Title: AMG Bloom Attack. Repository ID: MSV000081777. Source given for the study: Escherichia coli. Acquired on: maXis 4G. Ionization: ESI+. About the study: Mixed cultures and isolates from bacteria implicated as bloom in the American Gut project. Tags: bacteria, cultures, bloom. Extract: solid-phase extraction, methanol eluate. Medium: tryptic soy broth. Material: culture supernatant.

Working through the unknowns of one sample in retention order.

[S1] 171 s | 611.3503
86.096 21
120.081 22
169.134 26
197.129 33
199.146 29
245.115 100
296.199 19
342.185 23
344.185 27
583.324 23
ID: Low-mass fragments fit 120.081 C8H10N+, 86.096 C5H12N+. Often a marker: 120.081 (phenylalanine immonium), 86.096 (leucine or isoleucine immonium); isomers are possible.

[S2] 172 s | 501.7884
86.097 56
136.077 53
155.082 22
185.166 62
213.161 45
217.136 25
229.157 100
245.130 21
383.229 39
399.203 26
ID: Low-mass fragments fit 86.097 C5H12N+. Often a marker: 86.097 (leucine or isoleucine immonium); isomers are possible.

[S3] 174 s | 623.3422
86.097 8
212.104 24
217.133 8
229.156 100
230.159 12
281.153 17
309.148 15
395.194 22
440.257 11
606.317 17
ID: Ion C29H47N6O9+, likely [M+H]+ of C29H46N6O9; structure open.
Peak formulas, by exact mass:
  m/z 86.097 C5H12N+
  m/z 217.133 C13H17N2O+
  m/z 395.194 C18H27N4O6+
  m/z 606.317 C29H44N5O9+

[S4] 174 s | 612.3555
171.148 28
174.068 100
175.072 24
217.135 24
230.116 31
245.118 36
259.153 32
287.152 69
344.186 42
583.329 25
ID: Unknown.

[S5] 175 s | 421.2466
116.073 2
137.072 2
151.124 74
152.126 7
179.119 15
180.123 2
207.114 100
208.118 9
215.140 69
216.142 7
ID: Ion C21H33N4O5+, likely [M+H]+ of C21H32N4O5; structure open. Class: Carboxylic acids and derivatives.
Peak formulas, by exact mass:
  m/z 151.124 C9H15N2+
  m/z 179.119 C10H15N2O+

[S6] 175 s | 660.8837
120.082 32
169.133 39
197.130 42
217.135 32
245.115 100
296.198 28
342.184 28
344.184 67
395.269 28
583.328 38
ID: Not annotated.

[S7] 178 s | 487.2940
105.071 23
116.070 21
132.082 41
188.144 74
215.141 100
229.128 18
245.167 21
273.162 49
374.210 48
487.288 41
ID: Ion C26H39N4O5+, likely [M+H]+ of C26H38N4O5; structure open.
Peak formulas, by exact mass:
  m/z 116.070 C5H10NO2+
  m/z 132.082 C9H10N+
  m/z 188.144 C13H18N+
  m/z 229.128 C9H17N4O3+
  m/z 245.167 C15H21N2O+
  m/z 273.162 C16H21N2O2+
  m/z 487.288 precursor

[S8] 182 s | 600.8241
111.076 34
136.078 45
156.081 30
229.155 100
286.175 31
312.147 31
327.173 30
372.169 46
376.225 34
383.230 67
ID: Low-mass fragments fit 156.081 C11H10N+.

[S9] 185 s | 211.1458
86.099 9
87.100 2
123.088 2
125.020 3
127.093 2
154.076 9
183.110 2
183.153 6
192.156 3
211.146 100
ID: The ion is C11H19N2O2+. This scan alone may not settle the call.

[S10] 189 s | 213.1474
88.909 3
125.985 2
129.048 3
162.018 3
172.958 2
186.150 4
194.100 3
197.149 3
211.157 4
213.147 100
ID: Tentative composition C10H22NaO3+. Another ion of the same compound would help confirm this.

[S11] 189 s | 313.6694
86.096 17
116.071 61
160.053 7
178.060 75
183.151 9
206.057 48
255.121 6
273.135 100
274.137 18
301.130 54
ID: Low-mass fragments fit 86.096 C5H12N+. Often a marker: 86.096 (leucine or isoleucine immonium); isomers are possible.

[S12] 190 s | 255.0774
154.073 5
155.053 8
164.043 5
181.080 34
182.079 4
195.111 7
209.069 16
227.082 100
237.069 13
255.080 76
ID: Mass differences fit CO to 227.082. Tentative formulas, best first: C11H15N2O3S+ 0.22.

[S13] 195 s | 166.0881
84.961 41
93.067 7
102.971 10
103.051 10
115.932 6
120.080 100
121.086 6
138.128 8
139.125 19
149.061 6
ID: Likely Phenylalanine, NC(Cc1ccccc1)C(=O)O (C9H11NO2, [M+H]+). This scan alone may not settle the call.
Peak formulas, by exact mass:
  m/z 120.080 C8H10N+ phenylalanine immonium
  m/z 149.061 C9H9O2+
Possible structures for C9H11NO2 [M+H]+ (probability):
  Phenylalanine, NC(Cc1ccccc1)C(=O)O: 74%
  something else: 26%

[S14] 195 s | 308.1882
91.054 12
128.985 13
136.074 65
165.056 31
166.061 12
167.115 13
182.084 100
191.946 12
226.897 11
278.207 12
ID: Tentative composition C17H26NO4+. Much of the strong signal is not assigned to this ion.

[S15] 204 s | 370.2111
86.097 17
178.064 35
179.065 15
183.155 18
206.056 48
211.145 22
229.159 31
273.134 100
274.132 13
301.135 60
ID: Tentative composition C21H28N3O3+. Another ion of the same compound would help confirm this.
Peak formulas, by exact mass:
  m/z 86.097 C5H12N+
  m/z 178.064 C13H8N+
  m/z 206.056 C9H8N3O3+
  m/z 211.145 C11H19N2O2+
  m/z 229.159 C16H21O+
  m/z 274.132 C18H16N3+

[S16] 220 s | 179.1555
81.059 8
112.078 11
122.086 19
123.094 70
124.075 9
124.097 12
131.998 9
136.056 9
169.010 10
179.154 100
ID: The ion is C11H19N2+. This scan alone may not settle the call. Much of the strong signal is not assigned to this ion.

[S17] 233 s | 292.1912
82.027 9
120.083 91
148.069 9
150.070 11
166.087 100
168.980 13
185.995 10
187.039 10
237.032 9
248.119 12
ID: The ion is C17H26NO3+. This scan alone may not settle the call. Much of the strong signal is not assigned to this ion.

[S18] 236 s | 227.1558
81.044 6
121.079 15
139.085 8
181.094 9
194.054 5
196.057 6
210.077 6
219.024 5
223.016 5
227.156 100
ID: Tentative composition C15H19N2+. This scan alone may not settle the call.

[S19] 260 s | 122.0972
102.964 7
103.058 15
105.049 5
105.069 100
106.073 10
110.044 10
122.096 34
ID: The ion is C8H12N+. This scan alone may not settle the call.
Peak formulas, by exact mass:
  m/z 105.069 C8H9+
  m/z 122.096 precursor

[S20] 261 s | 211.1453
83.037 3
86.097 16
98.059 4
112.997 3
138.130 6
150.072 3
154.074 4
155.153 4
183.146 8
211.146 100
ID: [M+H]+ of C11H18N2O2; a weak lead is Cyclo(proline-leucine), CC(C)CC1NC(=O)C2CCCN2C1=O or something close to it.

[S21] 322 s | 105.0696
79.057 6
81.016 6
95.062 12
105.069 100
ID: Tentative composition C8H9+. This scan alone may not settle the call.

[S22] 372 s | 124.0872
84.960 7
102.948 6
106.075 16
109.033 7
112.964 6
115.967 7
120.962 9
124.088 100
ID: The ion is C6H10N3+. This scan alone may not settle the call.

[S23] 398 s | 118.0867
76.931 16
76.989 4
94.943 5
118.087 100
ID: Tentative composition C5H12NO2+.

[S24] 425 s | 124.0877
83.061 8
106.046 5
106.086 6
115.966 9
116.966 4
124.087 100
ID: The ion is C6H10N3+. This scan alone may not settle the call.

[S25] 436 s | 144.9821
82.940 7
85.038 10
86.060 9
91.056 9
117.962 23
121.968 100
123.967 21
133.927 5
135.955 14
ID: Likely inorganic or metal-containing ion.

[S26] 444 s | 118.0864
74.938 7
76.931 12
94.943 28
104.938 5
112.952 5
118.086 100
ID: Tentative composition C5H12NO2+.

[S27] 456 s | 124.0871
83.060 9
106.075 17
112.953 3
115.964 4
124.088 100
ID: Tentative composition C6H10N3+.

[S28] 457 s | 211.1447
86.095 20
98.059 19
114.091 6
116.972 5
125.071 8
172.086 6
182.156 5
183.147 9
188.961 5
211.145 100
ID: [M+H]+ of C11H18N2O2; a weak lead is Cyclo(proline-leucine), CC(C)CC1NC(=O)C2CCCN2C1=O or something close to it.
Peak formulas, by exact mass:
  m/z 86.095 C5H12N+
  m/z 98.059 C5H8NO+
  m/z 114.091 C6H12NO+
  m/z 125.071 C6H9N2O+
  m/z 183.147 C10H19N2O+
  m/z 211.145 precursor
Possible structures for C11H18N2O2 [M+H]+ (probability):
  Cyclo(proline-leucine), CC(C)CC1NC(=O)C2CCCN2C1=O: 43%
  CCCCC1NC(=O)C2CCCN2C1=O: 3%
  something else: 54%

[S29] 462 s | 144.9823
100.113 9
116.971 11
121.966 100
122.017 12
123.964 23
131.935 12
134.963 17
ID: Likely inorganic or metal-containing ion.

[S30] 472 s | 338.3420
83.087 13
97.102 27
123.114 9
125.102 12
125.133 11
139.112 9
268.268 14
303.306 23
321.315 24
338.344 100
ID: Ion C22H44NO+, likely [M+H]+ of C22H43NO; structure open.
Peak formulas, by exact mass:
  m/z 83.087 C6H11+
  m/z 97.102 C7H13+
  m/z 125.133 C9H17+
  m/z 139.112 C9H15O+
  m/z 303.306 C22H39+
  m/z 321.315 C22H41O+
  m/z 338.344 precursor
